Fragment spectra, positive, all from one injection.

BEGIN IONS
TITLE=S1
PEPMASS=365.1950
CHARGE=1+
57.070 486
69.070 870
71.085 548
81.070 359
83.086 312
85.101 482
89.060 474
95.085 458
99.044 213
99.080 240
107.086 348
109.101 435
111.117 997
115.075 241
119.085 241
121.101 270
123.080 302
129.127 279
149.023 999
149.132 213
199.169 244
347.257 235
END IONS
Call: Tentative composition C20H29O6+. Retention time: 6.3 min.
Peak formulas, by exact mass: m/z 199.169 C12H23O2+ (C8H6O4 lost); m/z 149.132 C11H17+; m/z 149.023 C8H5O3+; m/z 129.127 C8H17O+; m/z 123.080 C8H11O+; m/z 121.101 C9H13+; m/z 119.085 C9H11+; m/z 115.075 C6H11O2+; m/z 111.117 C8H15+; m/z 109.101 C8H13+; m/z 107.086 C8H11+; m/z 99.080 C6H11O+; m/z 99.044 C5H7O2+; m/z 95.085 C7H11+; m/z 89.060 C4H9O2+; m/z 85.101 C6H13+; m/z 83.086 C6H11+; m/z 81.070 C6H9+; m/z 71.085 C5H11+; m/z 69.070 C5H9+; m/z 57.070 C4H9+

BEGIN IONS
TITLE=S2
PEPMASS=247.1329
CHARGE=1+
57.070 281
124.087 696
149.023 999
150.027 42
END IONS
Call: Tentative composition C15H19O3+. Retention time: 6.4 min.
Peak formulas, by exact mass: m/z 149.023 C8H5O3+ (C7H14 lost); m/z 57.070 C4H9+ (C11H10O3 lost)

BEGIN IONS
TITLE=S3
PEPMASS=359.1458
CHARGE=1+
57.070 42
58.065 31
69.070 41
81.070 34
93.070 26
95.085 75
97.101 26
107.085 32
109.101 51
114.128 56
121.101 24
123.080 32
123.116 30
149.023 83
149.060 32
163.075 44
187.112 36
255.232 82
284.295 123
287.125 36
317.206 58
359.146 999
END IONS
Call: Low-mass fragments fit 123.116 C9H15+, 123.080 C8H11O+, 121.101 C9H13+, 114.128 C7H16N+, 109.101 C8H13+, 107.085 C8H11+, 97.101 C7H13+, 95.085 C7H11+, 93.070 C7H9+, 81.070 C6H9+, 69.070 C5H9+, 58.065 C3H8N+, 57.070 C4H9+. Formula: undetermined. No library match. Retention time: 6.2 min.

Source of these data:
Source given for the study: built environment
Mass spectrometer: Q Exactive
Preparation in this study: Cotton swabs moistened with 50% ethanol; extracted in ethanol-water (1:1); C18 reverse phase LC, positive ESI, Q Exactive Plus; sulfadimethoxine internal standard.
Extract: 50% ethanol
Surface location: floor_office
Setting: research building
Method: C18 positive ESI Q Exactive Plus
Material: cloth surface swab
Title: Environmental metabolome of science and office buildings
